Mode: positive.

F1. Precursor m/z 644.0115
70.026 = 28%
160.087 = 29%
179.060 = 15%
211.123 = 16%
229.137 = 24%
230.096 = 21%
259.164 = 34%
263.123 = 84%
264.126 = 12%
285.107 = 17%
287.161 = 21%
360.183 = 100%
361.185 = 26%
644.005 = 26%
Fragments with one fitting formula: 160.087 C9H10N3+. RT 232 s.

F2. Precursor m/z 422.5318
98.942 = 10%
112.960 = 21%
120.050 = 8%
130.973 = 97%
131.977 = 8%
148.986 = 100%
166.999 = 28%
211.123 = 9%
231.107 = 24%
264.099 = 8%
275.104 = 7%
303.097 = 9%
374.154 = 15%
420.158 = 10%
Likely inorganic or metal-containing ion. Confidence 0.80. RT 235 s.

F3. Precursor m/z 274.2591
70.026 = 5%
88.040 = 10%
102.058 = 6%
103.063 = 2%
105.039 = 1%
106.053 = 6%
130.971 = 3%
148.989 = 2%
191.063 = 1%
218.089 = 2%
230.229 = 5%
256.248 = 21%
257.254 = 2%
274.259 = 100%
Precursor loses H2O to 256.248. RT 253 s.

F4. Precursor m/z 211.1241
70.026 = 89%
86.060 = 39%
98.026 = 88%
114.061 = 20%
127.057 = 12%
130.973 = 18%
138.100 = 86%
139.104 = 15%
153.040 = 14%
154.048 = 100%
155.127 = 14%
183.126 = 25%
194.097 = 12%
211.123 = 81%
Precursor loses NH3 to 194.097. RT 262 s.

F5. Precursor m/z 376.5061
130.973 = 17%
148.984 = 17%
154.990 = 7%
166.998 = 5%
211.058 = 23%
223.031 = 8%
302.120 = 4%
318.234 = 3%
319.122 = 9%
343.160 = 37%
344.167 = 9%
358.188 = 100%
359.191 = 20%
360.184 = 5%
Likely inorganic or metal-containing ion. A better scan would help confirm this. Confidence 0.51. RT 277 s.

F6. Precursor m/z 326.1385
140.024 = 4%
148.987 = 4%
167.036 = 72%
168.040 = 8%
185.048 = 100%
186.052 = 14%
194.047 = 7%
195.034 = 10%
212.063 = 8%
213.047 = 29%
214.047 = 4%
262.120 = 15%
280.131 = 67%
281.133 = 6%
Ion C19H20NO4+, likely [M+H]+ of C19H19NO4; structure open. RT 279 s.

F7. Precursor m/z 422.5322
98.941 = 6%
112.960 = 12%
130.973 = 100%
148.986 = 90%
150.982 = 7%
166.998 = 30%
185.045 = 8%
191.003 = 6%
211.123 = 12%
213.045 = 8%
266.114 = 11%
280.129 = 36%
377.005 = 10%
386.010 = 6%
Likely inorganic or metal-containing ion. A better scan would help confirm this. Confidence 0.78. RT 281 s.

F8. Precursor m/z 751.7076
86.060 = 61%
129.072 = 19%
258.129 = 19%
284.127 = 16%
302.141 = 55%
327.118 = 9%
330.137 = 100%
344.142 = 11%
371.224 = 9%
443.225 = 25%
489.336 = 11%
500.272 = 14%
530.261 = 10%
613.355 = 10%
Fragments with one fitting formula: 86.060 C4H8NO+. Formula candidates: C50H91N2O2+ 0.17. RT 303 s.

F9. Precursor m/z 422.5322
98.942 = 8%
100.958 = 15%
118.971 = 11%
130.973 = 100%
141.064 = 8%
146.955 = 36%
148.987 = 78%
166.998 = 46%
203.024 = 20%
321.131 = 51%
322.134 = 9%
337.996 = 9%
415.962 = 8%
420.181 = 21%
Likely inorganic or metal-containing ion. A better scan would help confirm this. Confidence 0.78. RT 314 s.

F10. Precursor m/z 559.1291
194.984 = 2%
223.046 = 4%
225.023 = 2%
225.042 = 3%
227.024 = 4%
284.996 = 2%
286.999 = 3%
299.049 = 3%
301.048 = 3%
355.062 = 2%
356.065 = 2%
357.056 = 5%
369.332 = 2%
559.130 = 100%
Ion formula probably C26H25ClN6NaO3S+. A better scan would help confirm this. Confidence 0.69. RT 372 s.
Ranked candidates for C26H25ClN6O3S [M+Na]+: 0.08 N#CCCN(C1CCCC1)S(=O)(=O)c1ccc(Nc2ncc3c(n2)-c2ccc(Cl)cc2NC(=O)C3)cc1; 0.03 [C-]#[N+]CCN(C1CCCC1)S(=O)(=O)c1ccc(Nc2ncc3c(n2)-c2ccc(Cl)cc2NC(=O)C3)cc1; 0.89 not listed

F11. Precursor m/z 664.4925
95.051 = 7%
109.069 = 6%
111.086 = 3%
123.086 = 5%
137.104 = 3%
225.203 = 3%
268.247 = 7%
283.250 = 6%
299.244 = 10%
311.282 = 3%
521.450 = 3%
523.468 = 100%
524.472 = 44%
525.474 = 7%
Ion formula C35H71NO8P+; adduct and structure open. RT 375 s.

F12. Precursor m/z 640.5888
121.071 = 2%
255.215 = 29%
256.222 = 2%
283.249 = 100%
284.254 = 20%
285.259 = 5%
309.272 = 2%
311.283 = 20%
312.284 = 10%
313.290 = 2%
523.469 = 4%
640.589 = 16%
Ion formula probably C39H78NO5+. RT 403 s.

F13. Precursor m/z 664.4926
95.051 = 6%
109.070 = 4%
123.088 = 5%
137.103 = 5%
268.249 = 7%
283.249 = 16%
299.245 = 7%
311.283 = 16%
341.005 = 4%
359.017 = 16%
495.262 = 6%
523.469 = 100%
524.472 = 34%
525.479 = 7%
Ion formula probably C35H71NO8P+. RT 414 s.

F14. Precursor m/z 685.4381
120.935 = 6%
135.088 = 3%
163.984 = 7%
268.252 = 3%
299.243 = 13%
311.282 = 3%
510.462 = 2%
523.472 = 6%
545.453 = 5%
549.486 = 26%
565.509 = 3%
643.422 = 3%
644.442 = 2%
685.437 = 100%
Ion formula probably C37H67O7P2+. A better scan would help confirm this. RT 426 s.

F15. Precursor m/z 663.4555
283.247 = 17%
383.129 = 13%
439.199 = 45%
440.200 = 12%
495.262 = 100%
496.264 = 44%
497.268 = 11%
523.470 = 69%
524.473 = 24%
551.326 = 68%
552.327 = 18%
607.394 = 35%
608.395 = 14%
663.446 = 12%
Ion formula C42H64O4P+; adduct and structure open. A better scan would help confirm this. RT 439 s.

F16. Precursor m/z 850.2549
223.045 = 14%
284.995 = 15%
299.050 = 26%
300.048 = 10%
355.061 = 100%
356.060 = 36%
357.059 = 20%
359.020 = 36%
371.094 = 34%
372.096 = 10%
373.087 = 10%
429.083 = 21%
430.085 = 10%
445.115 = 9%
Ion formula probably C42H44NO18+. This ion alone may not settle the call. Confidence 0.71. RT 457 s.
Assigned peaks: 223.045 C7H11O8+; 356.060 C14H14NO10+; 429.083 C21H17O10+

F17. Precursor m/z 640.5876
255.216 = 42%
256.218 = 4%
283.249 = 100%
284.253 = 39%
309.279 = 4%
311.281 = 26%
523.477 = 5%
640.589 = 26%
Ion formula probably C39H78NO5+. RT 484 s.

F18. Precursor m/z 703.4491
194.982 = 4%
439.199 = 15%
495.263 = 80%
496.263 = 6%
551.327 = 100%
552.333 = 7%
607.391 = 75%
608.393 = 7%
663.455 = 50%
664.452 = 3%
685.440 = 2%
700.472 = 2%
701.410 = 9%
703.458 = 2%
Ion formula probably C42H65NaO5P+. Confidence 0.87. RT 507 s.
Assigned peaks: 194.982 C6H5NaO4P+; 495.263 C28H41NaO4P+; 663.455 C42H64O4P+ loss of HNaO

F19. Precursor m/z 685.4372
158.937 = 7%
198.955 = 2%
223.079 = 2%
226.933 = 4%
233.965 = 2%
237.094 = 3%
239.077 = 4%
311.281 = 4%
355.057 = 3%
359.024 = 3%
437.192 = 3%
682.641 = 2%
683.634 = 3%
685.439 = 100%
Ion formula probably C42H63NaO4P+. This ion alone may not settle the call. RT 537 s.

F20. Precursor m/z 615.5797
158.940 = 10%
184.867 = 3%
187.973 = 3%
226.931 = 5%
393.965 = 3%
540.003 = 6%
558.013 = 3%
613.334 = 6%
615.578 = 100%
Likely inorganic or metal-containing ion. Confidence 0.80. RT 545 s.

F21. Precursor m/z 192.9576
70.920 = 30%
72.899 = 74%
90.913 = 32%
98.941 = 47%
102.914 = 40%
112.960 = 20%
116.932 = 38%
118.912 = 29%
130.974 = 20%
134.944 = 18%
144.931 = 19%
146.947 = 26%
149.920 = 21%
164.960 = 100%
Likely inorganic or metal-containing ion. Confidence 0.80. RT 570 s.

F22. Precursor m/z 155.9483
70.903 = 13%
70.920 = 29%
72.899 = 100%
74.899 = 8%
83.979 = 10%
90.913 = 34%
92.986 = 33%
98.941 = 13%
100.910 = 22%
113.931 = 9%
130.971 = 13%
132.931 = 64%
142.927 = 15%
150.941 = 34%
Likely inorganic or metal-containing ion. Confidence 0.80. RT 570 s.

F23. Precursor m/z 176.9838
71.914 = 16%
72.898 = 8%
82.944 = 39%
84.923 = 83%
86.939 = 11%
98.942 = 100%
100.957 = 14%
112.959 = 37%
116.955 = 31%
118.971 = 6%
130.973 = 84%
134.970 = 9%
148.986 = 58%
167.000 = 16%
Likely inorganic or metal-containing ion. Confidence 0.80. RT 571 s.

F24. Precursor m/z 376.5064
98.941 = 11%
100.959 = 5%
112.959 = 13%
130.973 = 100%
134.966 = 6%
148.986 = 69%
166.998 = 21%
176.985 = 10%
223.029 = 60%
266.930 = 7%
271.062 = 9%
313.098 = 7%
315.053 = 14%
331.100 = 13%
Likely inorganic or metal-containing ion. A better scan would help confirm this. Confidence 0.78. RT 573 s.

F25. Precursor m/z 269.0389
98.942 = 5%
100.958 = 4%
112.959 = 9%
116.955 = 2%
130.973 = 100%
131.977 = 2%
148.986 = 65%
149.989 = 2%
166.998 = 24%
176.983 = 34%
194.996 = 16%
Likely inorganic or metal-containing ion. Confidence 0.80. RT 577 s.

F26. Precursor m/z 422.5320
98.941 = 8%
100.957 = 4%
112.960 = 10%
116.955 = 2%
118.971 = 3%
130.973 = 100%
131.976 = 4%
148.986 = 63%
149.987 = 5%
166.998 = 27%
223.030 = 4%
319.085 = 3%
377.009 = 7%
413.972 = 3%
Likely inorganic or metal-containing ion. Confidence 0.80. RT 578 s.

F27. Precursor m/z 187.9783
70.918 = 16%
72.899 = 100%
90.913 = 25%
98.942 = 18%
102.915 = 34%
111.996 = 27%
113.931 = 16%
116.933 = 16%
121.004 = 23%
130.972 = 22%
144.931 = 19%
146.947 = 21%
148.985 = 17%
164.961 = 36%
Likely inorganic or metal-containing ion. Confidence 0.80. RT 581 s.

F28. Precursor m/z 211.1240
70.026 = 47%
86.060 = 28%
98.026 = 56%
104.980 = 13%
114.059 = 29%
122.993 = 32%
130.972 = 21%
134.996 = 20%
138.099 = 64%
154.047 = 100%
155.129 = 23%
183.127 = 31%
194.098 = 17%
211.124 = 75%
Precursor loses NH3 to 194.098. RT 584 s.

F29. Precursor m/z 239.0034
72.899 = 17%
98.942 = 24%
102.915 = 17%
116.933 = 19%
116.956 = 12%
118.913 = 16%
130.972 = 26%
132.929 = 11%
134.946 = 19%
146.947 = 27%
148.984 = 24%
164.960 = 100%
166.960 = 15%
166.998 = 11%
Likely inorganic or metal-containing ion. Confidence 0.80. RT 592 s.

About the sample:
Source: Staphylococcus sp.
MS platform: impact HD
Medium: TSB
Setting: human skin isolate
Material: culture extract of skin isolate
Extract: SPE HLB, 100% MeOH elution
Study: Human Skin Microbiome Isolates
Repository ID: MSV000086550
